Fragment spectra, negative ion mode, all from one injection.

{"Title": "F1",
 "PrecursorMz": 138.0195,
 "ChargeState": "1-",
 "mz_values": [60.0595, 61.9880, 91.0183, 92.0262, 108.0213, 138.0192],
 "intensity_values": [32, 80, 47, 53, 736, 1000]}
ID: The ion is C6H4NO3-. Elutes at 254 s. Energy setting: 35.

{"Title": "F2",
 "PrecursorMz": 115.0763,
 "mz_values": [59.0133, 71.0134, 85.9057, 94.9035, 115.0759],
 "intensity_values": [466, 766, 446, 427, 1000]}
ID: C6H11O2-; most likely C6H12O2 as [M-H]-. No structure assigned. Elutes at 252 s. Energy setting: 35.
Annotated peaks: 59.0133 C2H3O2- loss of C4H8; 71.0134 C3H3O2- loss of C3H8; 115.0759 precursor

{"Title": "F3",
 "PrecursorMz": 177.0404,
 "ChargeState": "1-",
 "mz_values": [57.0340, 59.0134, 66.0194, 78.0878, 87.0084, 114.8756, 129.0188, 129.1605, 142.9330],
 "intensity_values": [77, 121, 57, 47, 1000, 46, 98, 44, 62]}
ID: [M-H]- of C6H10O6; best candidate, uncertain: 2-keto-3-deoxy-d-gluconic acid, O=C(O)C(=O)CC(O)C(O)CO. Elutes at 256 s. Energy setting: 35.
Ranked candidates for C6H10O6 [M-H]-: 2-keto-3-deoxy-d-gluconic acid, O=C(O)C(=O)CC(O)C(O)CO 65%; 2,4-dihydroxy-5-(hydroxymethyl)oxolane-2-carboxylic acid, O=C(O)C1(O)CC(O)C(CO)O1 4%; other 31%
Annotated peaks: 57.0340 C3H5O-; 59.0134 C2H3O2-; 87.0084 C3H3O3- loss of C3H6O3; 129.0188 C5H5O4- loss of CH4O2

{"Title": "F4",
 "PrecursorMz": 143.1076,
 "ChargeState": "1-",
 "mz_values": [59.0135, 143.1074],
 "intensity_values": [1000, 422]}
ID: C8H15O2-; most likely C8H16O2 as [M-H]-. No structure assigned. Elutes at 253 s. Energy setting: 35.
Ranked candidates for C8H16O2 [M-H]-: Hexyl acetate, CCCCCCOC(C)=O 25%; other 75%
Annotated peaks: 59.0135 C2H3O2- loss of C6H12; 143.1074 precursor

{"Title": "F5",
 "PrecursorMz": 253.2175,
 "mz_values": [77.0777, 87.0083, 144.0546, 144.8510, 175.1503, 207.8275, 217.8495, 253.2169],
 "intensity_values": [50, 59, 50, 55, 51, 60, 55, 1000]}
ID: Ion formula probably C16H29O2-. Elutes at 254 s. Energy setting: 35.

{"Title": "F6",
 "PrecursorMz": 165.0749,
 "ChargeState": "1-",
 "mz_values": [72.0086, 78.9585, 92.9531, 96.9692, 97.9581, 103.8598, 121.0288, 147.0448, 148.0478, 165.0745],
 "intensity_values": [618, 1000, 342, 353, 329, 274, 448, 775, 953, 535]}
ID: The ion is C9H10NO2-. What was isolated is the M+1 isotope of that ion. The spectrum may be mixed. Elutes at 251 s. Energy setting: 35.

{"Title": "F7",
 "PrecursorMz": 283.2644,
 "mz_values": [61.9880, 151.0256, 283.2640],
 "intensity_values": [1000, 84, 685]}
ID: The ion is C18H35O2-. Some main peaks are unassigned, so the spectrum may be mixed. Elutes at 257 s. Energy setting: 35.

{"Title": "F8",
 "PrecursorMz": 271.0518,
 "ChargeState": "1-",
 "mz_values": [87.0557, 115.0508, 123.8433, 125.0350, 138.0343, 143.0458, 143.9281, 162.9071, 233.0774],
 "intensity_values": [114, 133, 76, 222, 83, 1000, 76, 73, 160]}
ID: C8H14ClN2O6-; most likely C8H14N2O6 as [M+Cl]-. No structure assigned. What was isolated is the M+2 isotope of that ion. Elutes at 258 s. Energy setting: 35.

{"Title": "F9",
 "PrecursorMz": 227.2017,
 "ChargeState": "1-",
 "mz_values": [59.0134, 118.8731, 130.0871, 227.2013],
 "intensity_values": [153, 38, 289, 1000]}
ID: Ion formula probably C14H27O2-. Elutes at 257 s. Energy setting: 35.

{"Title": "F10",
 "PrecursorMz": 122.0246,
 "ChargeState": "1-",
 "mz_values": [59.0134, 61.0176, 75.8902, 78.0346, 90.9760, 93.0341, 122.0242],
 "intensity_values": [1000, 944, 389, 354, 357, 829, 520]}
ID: The ion is C6H4NO2-. This scan alone may not settle the call. Elutes at 258 s. Energy setting: 35.

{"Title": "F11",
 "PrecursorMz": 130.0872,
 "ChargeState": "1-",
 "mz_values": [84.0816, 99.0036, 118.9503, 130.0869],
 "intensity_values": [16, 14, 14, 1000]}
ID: The ion is C6H12NO2-. Elutes at 258 s. Energy setting: 35.

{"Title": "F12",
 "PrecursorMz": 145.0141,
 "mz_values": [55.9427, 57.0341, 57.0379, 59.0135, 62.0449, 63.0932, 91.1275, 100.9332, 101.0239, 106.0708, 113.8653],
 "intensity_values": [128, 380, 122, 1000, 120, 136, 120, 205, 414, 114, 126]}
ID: The ion is C5H5O5-. This scan alone may not settle the call. Elutes at 258 s. Energy setting: 35.
Annotated peaks: 57.0341 C3H5O- loss of C2O4; 59.0135 C2H3O2- loss of C3H2O3; 101.0239 C4H5O3- loss of CO2

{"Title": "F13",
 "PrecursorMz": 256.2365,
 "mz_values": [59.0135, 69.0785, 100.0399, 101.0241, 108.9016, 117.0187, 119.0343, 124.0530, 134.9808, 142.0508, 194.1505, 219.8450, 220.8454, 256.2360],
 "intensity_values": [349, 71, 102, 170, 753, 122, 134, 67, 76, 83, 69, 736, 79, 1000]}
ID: The ion is C16H31O2-. What was isolated is the M+1 isotope of that ion. The spectrum may be mixed. Elutes at 256 s. Energy setting: 35.

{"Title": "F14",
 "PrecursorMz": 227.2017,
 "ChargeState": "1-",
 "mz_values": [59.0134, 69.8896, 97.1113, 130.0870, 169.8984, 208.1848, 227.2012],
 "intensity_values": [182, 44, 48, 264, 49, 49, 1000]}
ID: The ion is C14H27O2-. Elutes at 252 s. Energy setting: 35.

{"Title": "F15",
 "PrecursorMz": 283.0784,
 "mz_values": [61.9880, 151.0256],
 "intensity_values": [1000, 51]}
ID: Ion formula probably C8H15N2O9-. This scan alone may not settle the call. The spectrum may be mixed. Elutes at 254 s. Energy setting: 35.

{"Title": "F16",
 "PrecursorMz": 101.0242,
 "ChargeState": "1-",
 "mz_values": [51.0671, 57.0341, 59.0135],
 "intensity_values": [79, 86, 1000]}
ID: Ion formula probably C4H5O3-. Elutes at 258 s. Energy setting: 35.
Annotated peaks: 57.0341 C3H5O- loss of CO2; 59.0135 C2H3O2- loss of C2H2O

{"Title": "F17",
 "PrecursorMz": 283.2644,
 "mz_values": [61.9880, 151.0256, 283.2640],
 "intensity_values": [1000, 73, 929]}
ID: Ion formula probably C18H35O2-. Some main peaks are unassigned, so the spectrum may be mixed. Elutes at 252 s. Energy setting: 35.

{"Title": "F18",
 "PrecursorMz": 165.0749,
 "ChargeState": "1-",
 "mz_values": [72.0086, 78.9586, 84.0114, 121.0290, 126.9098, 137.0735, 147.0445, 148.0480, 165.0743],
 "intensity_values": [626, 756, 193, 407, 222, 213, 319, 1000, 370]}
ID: The ion is C9H10NO2-. What was isolated is the M+1 isotope of that ion. The spectrum may be mixed. Elutes at 258 s. Energy setting: 35.

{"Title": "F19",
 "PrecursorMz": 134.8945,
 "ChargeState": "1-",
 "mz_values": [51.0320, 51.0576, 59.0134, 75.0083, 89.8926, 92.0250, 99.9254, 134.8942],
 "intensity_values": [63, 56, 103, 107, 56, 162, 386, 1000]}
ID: No confident match or formula. Elutes at 256 s. Energy setting: 35.

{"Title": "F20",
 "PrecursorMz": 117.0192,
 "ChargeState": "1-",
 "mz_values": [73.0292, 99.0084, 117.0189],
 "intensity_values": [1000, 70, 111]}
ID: Likely Succinic acid, O=C(O)CCC(=O)O (C4H6O4, [M-H]-). Elutes at 255 s. Energy setting: 35.
Ranked candidates for C4H6O4 [M-H]-: Succinic acid, O=C(O)CCC(=O)O 72%; other 28%
Annotated peaks: 73.0292 C3H5O2- loss of CO2; 99.0084 C4H3O3- loss of H2O; 117.0189 precursor

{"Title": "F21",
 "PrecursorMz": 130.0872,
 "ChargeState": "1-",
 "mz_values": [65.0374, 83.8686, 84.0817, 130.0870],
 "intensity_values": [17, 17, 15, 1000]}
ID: Ion formula probably C6H12NO2-. Possibly formed in the source. Elutes at 253 s. Energy setting: 35.

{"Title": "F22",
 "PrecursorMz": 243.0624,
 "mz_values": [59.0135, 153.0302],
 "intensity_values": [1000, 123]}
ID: [M-H]- of C9H12N2O6; best candidate, uncertain: Pseudouridine, O=c1[nH]cc(C2OC(CO)C(O)C2O)c(=O)[nH]1. Elutes at 254 s. Energy setting: 35.
Ranked candidates for C9H12N2O6 [M-H]-: Pseudouridine, O=c1[nH]cc(C2OC(CO)C(O)C2O)c(=O)[nH]1 60%; O=c1cc(C2OC(CO)C(O)C2O)[nH]c(=O)[nH]1 4%; other 36%
Annotated peaks: 59.0135 C2H3O2-; 153.0302 C6H5N2O3- loss of C3H6O3

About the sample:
Organism or sample type: Vibrio cholerae
MS platform: Thermo Fusion Orbitrap
Sample metadata: strain: N16961 background; method: hilic neg; material: bacterial cells; factor: mutanat; sample source: Bacterial origin
Project: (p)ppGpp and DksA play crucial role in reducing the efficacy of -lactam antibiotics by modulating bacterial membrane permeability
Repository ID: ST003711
